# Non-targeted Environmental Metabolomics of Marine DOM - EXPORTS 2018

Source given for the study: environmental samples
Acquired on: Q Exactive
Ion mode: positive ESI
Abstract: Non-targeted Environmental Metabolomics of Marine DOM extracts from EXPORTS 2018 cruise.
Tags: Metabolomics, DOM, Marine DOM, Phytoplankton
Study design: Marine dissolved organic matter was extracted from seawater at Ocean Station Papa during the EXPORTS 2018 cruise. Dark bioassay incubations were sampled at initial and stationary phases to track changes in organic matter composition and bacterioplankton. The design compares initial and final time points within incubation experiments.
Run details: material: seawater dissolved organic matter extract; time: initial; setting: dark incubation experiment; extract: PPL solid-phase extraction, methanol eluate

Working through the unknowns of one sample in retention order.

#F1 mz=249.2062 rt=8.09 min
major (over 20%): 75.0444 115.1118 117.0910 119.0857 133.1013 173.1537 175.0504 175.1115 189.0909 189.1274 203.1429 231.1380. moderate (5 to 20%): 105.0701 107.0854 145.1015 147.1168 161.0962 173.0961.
Ion formula probably C13H29O4+.

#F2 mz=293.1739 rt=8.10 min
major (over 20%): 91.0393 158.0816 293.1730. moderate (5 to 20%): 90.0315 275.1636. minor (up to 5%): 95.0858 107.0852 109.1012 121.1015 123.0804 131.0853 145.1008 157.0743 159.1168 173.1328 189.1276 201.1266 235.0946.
Precursor loses H2O to 275.1636. Low-mass fragments fit 173.1328 C13H17+, 159.1168 C12H15+, 145.1008 C11H13+, 131.0853 C10H11+, 121.1015 C9H13+, 109.1012 C8H13+, 107.0852 C8H11+, 95.0858 C7H11+, 91.0393 C3H7O3+. No confident formula. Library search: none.

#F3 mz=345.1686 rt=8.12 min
major (over 20%): 345.1682 [C20H25O5+ precursor]. moderate (5 to 20%): 93.0700 [C7H9+] 95.0856 [C7H11+] 97.0647 [C6H9O+] 99.0442 [C5H7O2+] 107.0856 [C8H11+] 123.0416 135.0806 [C9H11O+] 137.0579 197.0787 299.1642 [C19H23O3+ loss of CH2O2] 327.1594 [C20H23O4+ loss of H2O]. minor (up to 5%): 109.0647 [C7H9O+] 119.0856 [C9H11+] 123.0808 157.1017 [C12H13+ loss of C8H12O5] 281.1539 [C19H21O2+ loss of CH2O2 + H2O] 327.1974.
Ion formula probably C20H25O5+.

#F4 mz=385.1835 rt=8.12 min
major (over 20%): 107.0854 [C8H11+] 123.0416 [C5H8NaO2+] 137.0575 [C6H10NaO2+] 181.0842 [C8H14NaO3+] 197.0785 [C8H14NaO4+ loss of C9H16O4] 237.1096 [C11H18NaO4+ loss of C6H12O4]. moderate (5 to 20%): 81.0701 [C6H9+] 95.0855 [C7H11+] 97.0649 [C6H9O+] 109.1012 [C8H13+] 113.0596 [C6H9O2+] 123.0805 125.0963 [C8H13O+] 173.0958 [C12H13O+] 177.0900 179.0679 [C8H12NaO3+] 193.0836 [C9H14NaO3+ loss of C8H16O5] 223.0937 [C10H16NaO4+ loss of C7H14O4].
Ion formula probably C17H30NaO8+.

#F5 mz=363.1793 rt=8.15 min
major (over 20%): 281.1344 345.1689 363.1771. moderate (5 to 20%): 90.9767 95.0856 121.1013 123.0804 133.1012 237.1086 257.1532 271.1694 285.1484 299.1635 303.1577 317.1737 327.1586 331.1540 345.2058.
Precursor loses H2O to 345.1689, 2 H2O to 327.1586, C2H4O2 to 303.1577, CH2O2 + H2O to 299.1635. Low-mass fragments fit 133.1012 C10H13+, 121.1013 C9H13+, 95.0856 C7H11+. No confident formula. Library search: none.

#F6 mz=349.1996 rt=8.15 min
major (over 20%): 349.1991 [C20H29O5+ precursor]. moderate (5 to 20%): 285.1852 [C19H25O2+ loss of CH2O2 + H2O] 331.1532 331.1906 [C20H27O4+ loss of H2O]. minor (up to 5%): 95.0856 [C7H11+] 109.1013 [C8H13+] 119.0855 [C9H11+] 121.0650 [C8H9O+] 121.1007 [C9H13+] 123.0806 145.1012 [C11H13+] 157.1012 [C12H13+ loss of C8H16O5] 159.1172 [C12H15+ loss of C8H14O5] 215.1074 [C14H15O2+ loss of C6H14O3] 289.1433 [C17H21O4+ loss of C3H8O] 289.1793 [C18H25O3+ loss of C2H4O2] 303.1597 [C18H23O4+ loss of C2H6O] 313.1797 [C20H25O3+ loss of 2 H2O].
Ion C20H29O5+, likely [M+H]+ of C20H28O5; structure open.

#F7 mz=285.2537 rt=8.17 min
major (over 20%): 170.1538 [C10H20NO+ loss of C6H13NO] 198.1490 [C11H20NO2+ loss of C5H13N] 249.1465 285.2560 [C16H33N2O2+ precursor]. moderate (5 to 20%): 85.0649 [C5H9O+] 88.1122 [C5H14N+ loss of C11H19NO2] 93.0699 [C7H9+ loss of C9H24N2O2] 95.0855 [C7H11+ loss of C9H22N2O2] 97.0649 [C6H9O+ loss of C10H24N2O] 99.0440 [C5H7O2+ loss of C11H26N2] 107.0857 [C8H11+ loss of C8H22N2O2] 109.0647 [C7H9O+ loss of C9H24N2O] 119.0855 [C9H11+ loss of C7H22N2O2] 123.0419 123.0804 133.1013 [C10H13+ loss of C6H20N2O2] 147.0801 [C10H11O+ loss of C6H22N2O] 211.1481.
Ion C16H33N2O2+, likely [M+H]+ of C16H32N2O2; structure open. A better scan would help confirm this.

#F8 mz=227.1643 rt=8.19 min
major (over 20%): 81.0701 [C6H9+ loss of C7H14O3] 100.1121 107.0855 [C8H11+ loss of C5H12O3] 125.0962 [C8H13O+ loss of C5H10O2] 131.0856 [C10H11+ loss of C3H12O3] 133.1012 [C10H13+ loss of C3H10O3] 173.1326 [C13H17+ loss of 3 H2O] 191.1430 [C13H19O+ loss of 2 H2O] 209.1514. moderate (5 to 20%): 90.9767 91.0542 [C7H7+ loss of C6H16O3] 93.0700 [C7H9+ loss of C6H14O3] 95.0855 [C7H11+ loss of C6H12O3] 97.0648 [C6H9O+ loss of C7H14O2] 111.0804 [C7H11O+ loss of C6H12O2] 121.1012 [C9H13+ loss of C4H10O3] 149.1326 [C11H17+ loss of C2H6O3] 163.1482 [C12H19+ loss of CH2O2 + H2O].
Ion C13H23O3+, likely [M+H]+ of C13H22O3; structure open.
Possible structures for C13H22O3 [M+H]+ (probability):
  tridecane-2,7,12-trione, CC(=O)CCCCC(=O)CCCCC(C)=O, p=21%
  not listed, p=79%

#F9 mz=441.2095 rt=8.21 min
major (over 20%): 83.0493 [C5H7O+] 95.0494 [C6H7O+] 95.0855 [C7H11+] 107.0858 [C8H11+] 121.1015 [C9H13+] 123.0418 [C5H8NaO2+] 123.0804 137.0578 [C6H10NaO2+] 139.1118 [C9H15O+] 163.1122 [C11H15O+] 165.0910 [C10H13O2+] 179.1427 [C12H19O+] 181.0836 [C8H14NaO3+] 237.1101 [C11H18NaO4+] 360.2181 378.2277 396.2378. moderate (5 to 20%): 97.0649 [C6H9O+].
Ion C20H34NaO9+, likely [M+Na]+ of C20H34O9; structure open. A better scan would help confirm this.

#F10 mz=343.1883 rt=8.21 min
major (over 20%): 83.0857 [C6H11+] 98.9842 [H4O4P+] 101.0962 [C6H13O+] 124.9999 [C2H6O4P+] 143.0105 [C2H8O5P+] 199.0732 [C6H16O5P+ loss of C8H16O2] 243.0995 [C8H20O6P+ loss of C6H12O] 343.1889 [C14H32O7P+ precursor]. moderate (5 to 20%): 89.0599 [C4H9O2+] 95.0856 [C7H11+] 97.0650 [C6H9O+] 109.0648 [C7H9O+] 111.0807 [C7H11O+] 121.1013 [C9H13+] 123.0415 123.0806 187.0364 [C4H12O6P+ loss of C10H20O] 308.1937.
[M+H]+ of C14H31O7P; best candidate, uncertain: bis(2-butoxyethyl) 2-hydroxyethyl phosphate, CCCCOCCOP(=O)(OCCO)OCCOCCCC. Likely class: Organic phosphoric acids and derivatives.
Possible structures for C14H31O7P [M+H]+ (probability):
  bis(2-butoxyethyl) 2-hydroxyethyl phosphate, CCCCOCCOP(=O)(OCCO)OCCOCCCC, p=60%
  CCCCOCCOCCOP(=O)(O)OCCOCCCC (in silico), p=5%
  not listed, p=35%

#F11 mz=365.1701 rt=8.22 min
major (over 20%): 81.0700 [C6H9+] 95.0491 [C6H7O+] 107.0858 [C8H11+] 119.0857 [C9H11+] 123.0805 146.9817 [C2H5NaO4P+] 193.0839 247.0714 [C8H17NaO5P+ loss of C6H14O2] 265.0810 [C8H19NaO6P+ loss of C6H12O] 283.1695 287.1650 301.1793 307.1517 329.1737 [C13H30O7P+ loss of CHNa] 330.1778 333.1689 347.1849 348.1884.
Ion C14H31NaO7P+, likely [M+Na]+ of C14H31O7P; structure open.
Possible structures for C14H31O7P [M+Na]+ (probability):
  bis(2-butoxyethyl) 2-hydroxyethyl phosphate, CCCCOCCOP(=O)(OCCO)OCCOCCCC, p=18%
  not listed, p=82%

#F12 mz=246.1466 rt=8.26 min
major (over 20%): 109.0650 [C7H9O+ loss of C6H12NNaO] 147.1171 [C11H15+ loss of C2H6NNaO2] 148.0870 169.0863 193.1222 [C12H17O2+ loss of CH4NNa] 211.1326 246.1462 [C13H21NNaO2+ precursor]. moderate (5 to 20%): 81.0703 [C6H9+ loss of C7H12NNaO2] 101.0598 [C5H9O2+ loss of C8H12NNa] 107.0858 [C8H11+ loss of C5H10NNaO2] 113.0597 [C6H9O2+ loss of C7H12NNa] 123.0804 123.1166 [C9H15+ loss of C4H6NNaO2] 135.0804 [C9H11O+ loss of C4H10NNaO] 151.1120 [C10H15O+ loss of C3H6NNaO] 175.1119 [C12H15O+ loss of CH6NNaO] 228.2323 229.1432 [C13H20NNaO+•].
Ion formula probably C13H21NNaO2+.

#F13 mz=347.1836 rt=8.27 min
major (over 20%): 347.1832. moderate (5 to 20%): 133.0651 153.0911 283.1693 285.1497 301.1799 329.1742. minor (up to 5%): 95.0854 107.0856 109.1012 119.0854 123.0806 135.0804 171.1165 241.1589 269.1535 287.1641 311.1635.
Precursor loses H2O to 329.1742, 2 H2O to 311.1635. Low-mass fragments fit 171.1165 C13H15+, 153.0911 C9H13O2+, 135.0804 C9H11O+, 119.0854 C9H11+, 109.1012 C8H13+, 107.0856 C8H11+, 95.0854 C7H11+. No confident formula. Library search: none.

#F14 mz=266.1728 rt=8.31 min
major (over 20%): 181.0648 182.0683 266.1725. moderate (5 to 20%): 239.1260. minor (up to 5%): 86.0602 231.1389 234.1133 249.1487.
The ion is C13H25NNaO3+. This ion alone may not settle the call. Much of the strong signal is not assigned to this ion.

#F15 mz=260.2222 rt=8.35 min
major (over 20%): 88.0758 [C4H10NO+ loss of C10H20O2] 106.0862 [C4H12NO2+ loss of C10H18O] 199.1695 [C12H23O2+ loss of C2H7NO]. moderate (5 to 20%): 95.0855 [C7H11+ loss of C7H19NO3] 97.0649 [C6H9O+ loss of C8H21NO2] 109.0648 [C7H9O+ loss of C7H21NO2] 109.1016 [C8H13+ loss of C6H17NO3] 113.0598 [C6H9O2+ loss of C8H21NO] 121.1012 [C9H13+ loss of C5H17NO3] 123.0808 137.0961 [C9H13O+ loss of C5H17NO2] 165.0908 165.1273 [C11H17O+ loss of C3H13NO2] 179.1064 179.1425 [C12H19O+ loss of C2H11NO2] 183.1017 185.0813 225.1123.
Tentatively N,N-bis(2-hydroxyethyl)decanamide, CCCCCCCCCC(=O)N(CCO)CCO or a related isomer (C14H29NO3, [M+H]+). Likely class: Fatty Acyls.
Possible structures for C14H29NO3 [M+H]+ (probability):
  N,N-bis(2-hydroxyethyl)decanamide, CCCCCCCCCC(=O)N(CCO)CCO, p=16%
  not listed, p=84%
